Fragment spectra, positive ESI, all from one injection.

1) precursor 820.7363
major (> 20 %) | 549.5479
moderate (5–20 %) | 521.5706 / 523.5671 / 535.5621 / 547.6172 [C39H79+] / 563.5916 / 577.5891 [C39H77O2+] / 803.8488
minor (≤ 5 %) | 313.3181 / 550.1808 / 551.5760 / 561.5682 / 564.6585 / 575.6077 / 802.8697
The ion is C51H98NO6+. This scan alone may not settle the call. Estimated probability 0.98. RT 27.4 min.

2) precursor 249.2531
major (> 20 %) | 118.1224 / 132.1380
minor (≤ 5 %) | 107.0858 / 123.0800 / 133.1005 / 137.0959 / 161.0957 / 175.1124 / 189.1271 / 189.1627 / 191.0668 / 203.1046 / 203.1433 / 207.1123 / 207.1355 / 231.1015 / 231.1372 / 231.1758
Fragments with one fitting formula: 132.1380 C7H18NO+, 118.1224 C6H16NO+. RT 27.5 min.

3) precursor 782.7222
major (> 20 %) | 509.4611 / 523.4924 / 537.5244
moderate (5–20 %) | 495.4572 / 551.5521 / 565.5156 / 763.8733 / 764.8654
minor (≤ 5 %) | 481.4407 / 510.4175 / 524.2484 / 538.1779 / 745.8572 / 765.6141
The ion is C48H96NO6+. RT 27.6 min.

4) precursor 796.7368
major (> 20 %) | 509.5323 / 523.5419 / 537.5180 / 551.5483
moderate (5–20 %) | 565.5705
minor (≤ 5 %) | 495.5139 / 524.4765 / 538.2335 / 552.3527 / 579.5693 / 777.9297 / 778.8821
The ion is C49H98NO6+. This scan alone may not settle the call. RT 27.6 min.

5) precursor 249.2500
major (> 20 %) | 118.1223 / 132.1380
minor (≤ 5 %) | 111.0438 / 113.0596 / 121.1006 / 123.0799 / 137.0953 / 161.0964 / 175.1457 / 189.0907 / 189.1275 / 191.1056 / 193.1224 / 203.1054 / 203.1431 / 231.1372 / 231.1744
No annotation. RT 27.7 min.

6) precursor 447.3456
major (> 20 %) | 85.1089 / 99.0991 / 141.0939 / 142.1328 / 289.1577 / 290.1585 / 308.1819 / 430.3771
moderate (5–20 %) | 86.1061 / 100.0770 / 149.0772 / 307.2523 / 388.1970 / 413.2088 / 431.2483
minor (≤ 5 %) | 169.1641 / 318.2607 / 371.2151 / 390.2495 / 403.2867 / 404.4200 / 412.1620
Tentative composition C28H47O4+. This scan alone may not settle the call. Some main peaks are unassigned, so the spectrum may be mixed. RT 27.9 min.

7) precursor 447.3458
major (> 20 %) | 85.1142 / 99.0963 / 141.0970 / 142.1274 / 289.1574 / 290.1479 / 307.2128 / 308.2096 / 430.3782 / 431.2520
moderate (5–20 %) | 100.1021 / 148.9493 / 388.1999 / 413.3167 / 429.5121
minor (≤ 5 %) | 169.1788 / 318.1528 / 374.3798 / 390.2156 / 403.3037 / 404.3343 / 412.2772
Tentative composition C28H47O4+. This scan alone may not settle the call. Some main peaks are unassigned, so the spectrum may be mixed. RT 28.1 min.

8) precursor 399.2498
major (> 20 %) | 143.0102 [C2H8O5P+] / 199.0728 [C6H16O5P+]
moderate (5–20 %) | 98.9838 [H4O4P+] / 101.0958 [C6H13O+ (*CCOCCCC)] / 124.9997 [C2H6O4P+] / 213.0545 / 267.1198 / 296.2942 / 299.1617 [C12H28O6P+ (*OP(=O)(OCCOCCCC)OCCOCCCC)] / 353.3193 / 381.3152
minor (≤ 5 %) | 95.0851 [C7H11+] / 101.0594 / 109.1009 / 111.0438 [C6H7O2+] / 123.0414 / 129.0548 / 181.0838 / 183.0627 / 209.0780 / 243.0989 / 325.1628
Likely Tri(butoxyethyl)phosphate, CCCCOCCOP(=O)(OCCOCCCC)OCCOCCCC (C18H39O7P, [M+H]+). Class: Organic phosphoric acids and derivatives. Estimated probability 0.89. RT 28.1 min.
Possible structures for C18H39O7P [M+H]+ (probability): Tri(butoxyethyl)phosphate, CCCCOCCOP(=O)(OCCOCCCC)OCCOCCCC 0.89; none of these 0.11

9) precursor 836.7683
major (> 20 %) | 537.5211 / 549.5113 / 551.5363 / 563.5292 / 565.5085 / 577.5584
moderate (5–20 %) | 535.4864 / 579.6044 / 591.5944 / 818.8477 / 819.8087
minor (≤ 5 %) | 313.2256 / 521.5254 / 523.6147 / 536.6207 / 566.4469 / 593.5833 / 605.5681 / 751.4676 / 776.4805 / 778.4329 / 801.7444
Tentative composition C52H102NO6+. RT 28.2 min.

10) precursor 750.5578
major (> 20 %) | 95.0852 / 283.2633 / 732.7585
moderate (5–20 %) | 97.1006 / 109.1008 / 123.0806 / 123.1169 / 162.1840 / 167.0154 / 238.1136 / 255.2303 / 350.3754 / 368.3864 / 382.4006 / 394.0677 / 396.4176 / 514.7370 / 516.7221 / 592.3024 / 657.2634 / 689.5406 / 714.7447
Fragments with one fitting formula: 123.1169 C9H15+, 123.0806 C8H11O+, 109.1008 C8H13+, 97.1006 C7H13+, 95.0852 C7H11+. RT 28.2 min.

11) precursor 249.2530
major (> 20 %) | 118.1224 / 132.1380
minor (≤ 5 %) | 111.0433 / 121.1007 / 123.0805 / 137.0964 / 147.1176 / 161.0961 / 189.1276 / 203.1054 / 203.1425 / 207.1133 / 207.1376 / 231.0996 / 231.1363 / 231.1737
Fragments with one fitting formula: 132.1380 C7H18NO+, 118.1224 C6H16NO+. RT 28.2 min.

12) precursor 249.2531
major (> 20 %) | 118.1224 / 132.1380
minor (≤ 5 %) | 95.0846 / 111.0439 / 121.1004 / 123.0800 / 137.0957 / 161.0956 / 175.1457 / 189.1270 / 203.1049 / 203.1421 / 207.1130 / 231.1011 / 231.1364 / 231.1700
Fragments with one fitting formula: 132.1380 C7H18NO+, 118.1224 C6H16NO+. RT 28.4 min.

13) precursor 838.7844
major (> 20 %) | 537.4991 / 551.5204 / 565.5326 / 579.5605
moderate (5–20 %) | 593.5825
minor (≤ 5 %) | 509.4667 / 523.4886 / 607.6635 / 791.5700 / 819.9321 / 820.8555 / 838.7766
The ion is C52H104NO6+. RT 28.4 min.

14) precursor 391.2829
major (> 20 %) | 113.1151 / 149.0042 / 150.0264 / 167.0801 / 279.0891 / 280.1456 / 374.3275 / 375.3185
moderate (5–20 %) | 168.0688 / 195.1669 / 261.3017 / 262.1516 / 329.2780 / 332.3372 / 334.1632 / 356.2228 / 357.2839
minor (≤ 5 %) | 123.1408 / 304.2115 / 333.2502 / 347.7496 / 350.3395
Tentative composition C24H39O4+. This scan alone may not settle the call. Some main peaks are unassigned, so the spectrum may be mixed. RT 28.5 min.

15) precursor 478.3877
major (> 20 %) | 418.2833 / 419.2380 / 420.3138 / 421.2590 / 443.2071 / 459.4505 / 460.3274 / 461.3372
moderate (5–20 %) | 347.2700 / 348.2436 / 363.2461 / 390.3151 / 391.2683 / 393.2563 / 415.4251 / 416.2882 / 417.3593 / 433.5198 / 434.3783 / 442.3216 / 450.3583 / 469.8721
Tentative composition C29H52NO4+. This scan alone may not settle the call. RT 28.6 min.

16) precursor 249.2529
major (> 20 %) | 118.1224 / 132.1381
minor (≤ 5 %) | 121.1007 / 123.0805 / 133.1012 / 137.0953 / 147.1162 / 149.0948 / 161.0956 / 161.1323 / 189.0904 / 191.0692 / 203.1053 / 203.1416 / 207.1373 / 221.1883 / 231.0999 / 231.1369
Fragments with one fitting formula: 132.1381 C7H18NO+, 118.1224 C6H16NO+. RT 28.8 min.

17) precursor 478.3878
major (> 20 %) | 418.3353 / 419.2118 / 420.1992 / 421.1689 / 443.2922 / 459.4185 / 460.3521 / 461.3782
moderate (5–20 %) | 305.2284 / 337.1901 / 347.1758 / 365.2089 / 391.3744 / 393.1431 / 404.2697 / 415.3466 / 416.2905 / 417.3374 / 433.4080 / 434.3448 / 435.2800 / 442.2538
Tentative composition C29H52NO4+. This scan alone may not settle the call. RT 28.9 min.

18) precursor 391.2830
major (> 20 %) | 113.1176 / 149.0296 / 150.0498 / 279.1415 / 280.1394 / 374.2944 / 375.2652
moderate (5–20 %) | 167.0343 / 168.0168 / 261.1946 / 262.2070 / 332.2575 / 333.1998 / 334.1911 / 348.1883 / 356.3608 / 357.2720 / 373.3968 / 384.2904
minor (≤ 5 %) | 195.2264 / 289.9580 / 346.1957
Tentative composition C24H39O4+. This scan alone may not settle the call. Some main peaks are unassigned, so the spectrum may be mixed. RT 28.9 min.

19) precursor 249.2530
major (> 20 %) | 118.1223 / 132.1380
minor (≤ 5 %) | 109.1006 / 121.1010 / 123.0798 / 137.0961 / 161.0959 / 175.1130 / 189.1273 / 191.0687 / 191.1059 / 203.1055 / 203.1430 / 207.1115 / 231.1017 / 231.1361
Fragments with one fitting formula: 132.1380 C7H18NO+, 118.1223 C6H16NO+. RT 29.0 min.

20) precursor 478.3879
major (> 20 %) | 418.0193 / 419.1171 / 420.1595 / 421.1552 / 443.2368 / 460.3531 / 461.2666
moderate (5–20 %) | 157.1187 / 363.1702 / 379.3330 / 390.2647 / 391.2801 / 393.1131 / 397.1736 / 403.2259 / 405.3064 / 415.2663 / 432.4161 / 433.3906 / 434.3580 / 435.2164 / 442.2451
Tentative composition C29H52NO4+. This scan alone may not settle the call. RT 29.0 min.

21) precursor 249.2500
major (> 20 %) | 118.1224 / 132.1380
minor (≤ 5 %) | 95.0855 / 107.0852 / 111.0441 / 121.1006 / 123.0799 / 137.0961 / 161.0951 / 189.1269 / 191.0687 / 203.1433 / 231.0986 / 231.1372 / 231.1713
Unknown. RT 29.1 min.

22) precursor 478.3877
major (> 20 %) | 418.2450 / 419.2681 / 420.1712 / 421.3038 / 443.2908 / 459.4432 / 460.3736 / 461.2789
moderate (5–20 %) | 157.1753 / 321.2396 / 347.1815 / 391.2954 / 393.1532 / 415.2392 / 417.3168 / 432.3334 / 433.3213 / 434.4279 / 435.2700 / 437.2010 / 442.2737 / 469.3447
Tentative composition C29H52NO4+. This scan alone may not settle the call. RT 29.2 min.

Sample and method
Instrument: LTQ Velos ETD
Sample: run type: blank; method: LC-MS/MS lipidomics, positive mode
Title: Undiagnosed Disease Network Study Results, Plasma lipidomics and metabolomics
